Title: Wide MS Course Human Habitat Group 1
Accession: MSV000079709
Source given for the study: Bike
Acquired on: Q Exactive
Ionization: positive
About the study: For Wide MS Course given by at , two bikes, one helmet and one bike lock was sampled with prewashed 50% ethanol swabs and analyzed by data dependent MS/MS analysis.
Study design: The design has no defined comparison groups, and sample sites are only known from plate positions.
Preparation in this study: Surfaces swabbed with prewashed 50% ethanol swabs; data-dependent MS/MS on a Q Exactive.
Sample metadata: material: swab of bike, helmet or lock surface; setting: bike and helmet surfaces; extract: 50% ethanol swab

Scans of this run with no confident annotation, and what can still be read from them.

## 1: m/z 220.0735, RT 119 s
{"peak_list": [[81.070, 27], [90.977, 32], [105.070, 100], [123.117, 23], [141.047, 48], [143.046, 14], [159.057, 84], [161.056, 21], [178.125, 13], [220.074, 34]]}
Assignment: Fragments with one fitting formula: 143.046 C5H7N2O3+, 105.070 C8H9+, 81.070 C6H9+. Tentative formulas, best first: C8H15NO4P+ 0.19.

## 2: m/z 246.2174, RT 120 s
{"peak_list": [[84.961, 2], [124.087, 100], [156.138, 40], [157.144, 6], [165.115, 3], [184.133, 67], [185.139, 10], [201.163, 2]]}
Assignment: Fragments with one fitting formula: 156.138 C9H18NO+. Tentative formulas, best first: C12H28N3O2+ 0.12.

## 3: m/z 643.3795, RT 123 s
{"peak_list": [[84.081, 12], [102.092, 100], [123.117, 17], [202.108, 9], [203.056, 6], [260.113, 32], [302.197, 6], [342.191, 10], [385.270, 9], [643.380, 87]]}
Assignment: Fragments with one fitting formula: 123.117 C9H15+, 102.092 C5H12NO+, 84.081 C5H10N+. Tentative formulas, best first: C32H55N2O11+ 0.22.

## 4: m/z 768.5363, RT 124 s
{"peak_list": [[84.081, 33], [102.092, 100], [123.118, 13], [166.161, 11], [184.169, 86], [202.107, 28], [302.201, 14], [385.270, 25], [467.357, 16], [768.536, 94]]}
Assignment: Fragments with one fitting formula: 102.092 C5H12NO+, 84.081 C5H10N+. Often a marker: 84.081 (lysine or pipecolate immonium); isomers are possible.

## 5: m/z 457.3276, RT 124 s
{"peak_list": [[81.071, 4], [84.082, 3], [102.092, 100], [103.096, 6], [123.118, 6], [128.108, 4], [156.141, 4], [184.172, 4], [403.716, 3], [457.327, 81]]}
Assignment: Fragments with one fitting formula: 102.092 C5H12NO+. Tentative formulas, best first: C24H45N2O6+ 0.17.

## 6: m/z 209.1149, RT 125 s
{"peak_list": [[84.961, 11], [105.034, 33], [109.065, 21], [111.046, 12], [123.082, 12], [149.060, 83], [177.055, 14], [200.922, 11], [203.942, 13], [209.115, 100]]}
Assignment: Best ion formula, uncertain: C10H18NaO3+. This spectrum alone may not be enough to confirm it.

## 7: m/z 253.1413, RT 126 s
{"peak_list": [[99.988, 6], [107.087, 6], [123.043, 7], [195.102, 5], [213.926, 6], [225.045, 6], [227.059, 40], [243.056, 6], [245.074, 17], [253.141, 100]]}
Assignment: Unknown.

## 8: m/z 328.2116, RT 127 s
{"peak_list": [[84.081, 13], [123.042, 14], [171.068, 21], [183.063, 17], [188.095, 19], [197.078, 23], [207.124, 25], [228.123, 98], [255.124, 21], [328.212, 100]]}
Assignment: Fragments with one fitting formula: 84.081 C5H10N+.

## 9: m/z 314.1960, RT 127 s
{"peak_list": [[100.076, 100, "C5H10NO+"], [101.081, 7], [102.093, 10], [105.034, 13, "C7H5O+"], [123.117, 13, "C9H15+"], [149.060, 80, "C9H9O2+"], [150.065, 5], [182.154, 17, "C11H20NO+"], [284.190, 5], [314.196, 17, "C16H28NO5+ precursor"]]}
Assignment: Best ion formula, uncertain: C16H28NO5+. Confidence 0.58.

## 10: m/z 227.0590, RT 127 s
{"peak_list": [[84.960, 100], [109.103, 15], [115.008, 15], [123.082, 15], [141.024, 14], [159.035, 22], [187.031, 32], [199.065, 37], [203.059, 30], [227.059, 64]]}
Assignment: Precursor loses CO to 199.065.

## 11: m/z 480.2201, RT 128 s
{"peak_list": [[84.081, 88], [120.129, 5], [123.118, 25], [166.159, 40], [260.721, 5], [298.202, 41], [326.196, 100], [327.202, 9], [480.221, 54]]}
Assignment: Fragments with one fitting formula: 166.159 C11H20N+, 84.081 C5H10N+. Often a marker: 84.081 (lysine or pipecolate immonium); isomers are possible. Tentative formulas, best first: C22H35NNaO9+ 0.43.

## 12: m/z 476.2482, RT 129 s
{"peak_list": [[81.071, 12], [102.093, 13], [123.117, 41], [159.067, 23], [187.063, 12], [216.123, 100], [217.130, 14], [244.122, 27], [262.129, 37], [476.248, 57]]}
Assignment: Fragments with one fitting formula: 159.067 C8H7N4+, 123.117 C9H15+.

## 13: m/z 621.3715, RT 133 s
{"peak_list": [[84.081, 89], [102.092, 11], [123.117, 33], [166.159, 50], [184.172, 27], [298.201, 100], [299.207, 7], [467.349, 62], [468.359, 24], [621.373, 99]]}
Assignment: Fragments with one fitting formula: 166.159 C11H20N+, 123.117 C9H15+, 84.081 C5H10N+. Often a marker: 84.081 (lysine or pipecolate immonium); isomers are possible.

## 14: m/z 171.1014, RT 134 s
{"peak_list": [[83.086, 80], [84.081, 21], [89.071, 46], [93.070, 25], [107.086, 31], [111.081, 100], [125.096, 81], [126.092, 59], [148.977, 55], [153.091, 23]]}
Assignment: Precursor loses H2O to 153.091, CH2O2 to 125.096, C2H4O2 to 111.081, CH2O2 + H2O to 107.086. Fragments with one fitting formula: 126.092 C7H12NO+, 125.096 C8H13O+, 111.081 C7H11O+, 107.086 C8H11+, 93.070 C7H9+, 83.086 C6H11+.

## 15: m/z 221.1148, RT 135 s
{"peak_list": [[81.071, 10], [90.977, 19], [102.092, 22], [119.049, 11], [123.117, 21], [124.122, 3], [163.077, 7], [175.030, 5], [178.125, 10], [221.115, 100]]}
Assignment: Ion formula C11H18NaO3+; adduct and structure open. Another ion of the same compound would help confirm this.

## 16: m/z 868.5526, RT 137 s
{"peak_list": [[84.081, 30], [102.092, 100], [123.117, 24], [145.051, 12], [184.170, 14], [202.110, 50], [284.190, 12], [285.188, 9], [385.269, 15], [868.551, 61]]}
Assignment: Fragments with one fitting formula: 145.051 C7H5N4+, 123.117 C9H15+, 102.092 C5H12NO+, 84.081 C5H10N+. Often a marker: 84.081 (lysine or pipecolate immonium); isomers are possible.

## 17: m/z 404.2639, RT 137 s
{"peak_list": [[81.071, 8, "C6H9+"], [84.081, 6, "C5H10N+"], [90.092, 8, "C4H12NO+"], [123.117, 19, "C9H15+"], [124.122, 3], [130.123, 100, "C7H16NO+"], [131.128, 8], [156.140, 5], [175.062, 2], [404.264, 46, "C20H38NO7+ precursor"]]}
Assignment: Best ion formula, uncertain: C20H38NO7+. Confidence 0.61.

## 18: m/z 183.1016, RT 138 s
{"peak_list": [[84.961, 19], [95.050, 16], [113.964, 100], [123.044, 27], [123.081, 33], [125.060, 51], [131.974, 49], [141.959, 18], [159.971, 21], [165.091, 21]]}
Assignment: Likely formula C10H14O3 ([M+H]+, ion C10H15O3+). Much of the strong signal is not assigned to this ion.

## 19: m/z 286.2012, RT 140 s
{"peak_list": [[81.071, 9], [84.082, 5, "C5H10N+"], [98.062, 11], [100.077, 4, "C5H10NO+"], [123.043, 4], [123.117, 30, "C9H15+"], [140.144, 16, "C9H18N+"], [154.125, 15], [156.139, 7, "C9H18NO+"], [286.201, 100, "C15H28NO4+ precursor"]]}
Assignment: Best ion formula, uncertain: C15H28NO4+. Confidence 0.63.

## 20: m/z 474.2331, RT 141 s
{"peak_list": [[81.070, 11, "C6H9+"], [84.081, 10, "C5H10N+"], [102.093, 9], [123.117, 37, "C9H15+"], [159.065, 23, "C7H11O4+"], [203.055, 14, "C8H11O6+"], [216.123, 100, "C10H18NO4+"], [217.127, 13], [260.113, 47], [474.233, 48, "C22H36NO10+ precursor"]]}
Assignment: Best ion formula, uncertain: C22H36NO10+. Confidence 0.70.

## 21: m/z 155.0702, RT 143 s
{"peak_list": [[81.070, 65, "C6H9+"], [83.050, 19, "C5H7O+"], [85.065, 19, "C5H9O+"], [90.948, 21], [109.065, 78, "C7H9O+"], [111.045, 20, "C6H7O2+"], [113.964, 80], [127.076, 23, "C7H11O2+"], [131.974, 37], [155.070, 100, "C8H11O3+ precursor"]]}
Assignment: Ion formula C8H11O3+; adduct and structure open. Possibly formed in the source. Confidence 0.95.

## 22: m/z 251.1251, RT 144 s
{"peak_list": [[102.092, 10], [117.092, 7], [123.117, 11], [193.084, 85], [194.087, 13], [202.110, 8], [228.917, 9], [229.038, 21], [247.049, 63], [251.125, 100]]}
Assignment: Best ion formula, uncertain: C12H20NaO4+. Another ion of the same compound would help confirm this.

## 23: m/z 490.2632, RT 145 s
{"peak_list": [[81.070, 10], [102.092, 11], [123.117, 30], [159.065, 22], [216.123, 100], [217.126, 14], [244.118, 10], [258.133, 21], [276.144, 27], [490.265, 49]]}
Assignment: Fragments with one fitting formula: 123.117 C9H15+, 102.092 C5H12NO+, 81.070 C6H9+.

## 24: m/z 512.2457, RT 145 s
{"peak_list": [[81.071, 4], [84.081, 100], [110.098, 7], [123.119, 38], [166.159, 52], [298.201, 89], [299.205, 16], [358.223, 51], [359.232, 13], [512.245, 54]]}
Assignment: Fragments with one fitting formula: 166.159 C11H20N+, 84.081 C5H10N+. Often a marker: 84.081 (lysine or pipecolate immonium); isomers are possible.

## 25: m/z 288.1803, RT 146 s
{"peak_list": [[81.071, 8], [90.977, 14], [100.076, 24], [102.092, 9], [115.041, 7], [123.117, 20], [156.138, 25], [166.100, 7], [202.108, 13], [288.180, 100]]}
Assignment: Precursor loses C5H8O4 to 156.138. Tentative formulas, best first: C14H26NO5+ 0.56. The first would be C14H25NO5 as [M+H]+. Under C14H26NO5+: peaks explained: 202.108 C9H16NO4+, 156.138 C9H18NO+, 123.117 C9H15+, 102.092 C5H12NO+, 100.076 C5H10NO+.

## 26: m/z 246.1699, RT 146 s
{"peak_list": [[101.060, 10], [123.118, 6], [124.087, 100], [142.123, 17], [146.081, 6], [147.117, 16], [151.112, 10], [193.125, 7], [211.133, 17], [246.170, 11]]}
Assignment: Ion formula C12H24NO4+; adduct and structure open. A better scan would help confirm this.

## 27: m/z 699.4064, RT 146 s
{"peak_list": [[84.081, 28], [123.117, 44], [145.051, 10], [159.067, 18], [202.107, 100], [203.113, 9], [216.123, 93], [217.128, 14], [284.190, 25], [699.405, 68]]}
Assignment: Fragments with one fitting formula: 159.067 C8H7N4+, 123.117 C9H15+, 84.081 C5H10N+. Often a marker: 84.081 (lysine or pipecolate immonium); isomers are possible.

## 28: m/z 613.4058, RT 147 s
{"peak_list": [[84.081, 13, "C5H10N+"], [102.092, 100, "C5H12NO+"], [103.096, 8], [123.117, 15, "C9H15+"], [184.173, 7], [202.111, 9], [230.138, 47, "C11H20NO4+"], [312.222, 7], [385.277, 8], [613.405, 62, "C32H57N2O9+ precursor"]]}
Assignment: Likely formula C32H56N2O9 ([M+H]+, ion C32H57N2O9+). Confidence 0.75.
Candidates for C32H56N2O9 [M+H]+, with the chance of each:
CCOC(=O)CCC(=O)OCCN1C(C)(C)CC(OC(=O)CCC(=O)OC2CC(C)(C)N(CCO)C(C)(C)C2)CC1(C)C (in silico), p=16%
other, p=84%

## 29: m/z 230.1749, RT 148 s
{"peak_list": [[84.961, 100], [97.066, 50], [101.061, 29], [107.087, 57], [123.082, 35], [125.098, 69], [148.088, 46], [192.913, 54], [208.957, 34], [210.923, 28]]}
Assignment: Best ion formula, uncertain: C12H24NO3+.

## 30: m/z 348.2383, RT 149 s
{"peak_list": [[81.071, 12], [99.046, 22], [113.061, 34], [123.117, 49, "C9H15+"], [143.094, 47], [145.051, 29], [202.107, 100, "C9H16NO4+"], [216.126, 33], [243.146, 42], [250.158, 34, "C15H22O3+•"]]}
Assignment: Best ion formula, uncertain: C17H34NO6+. Another ion of the same compound would help confirm this. Confidence 0.51.
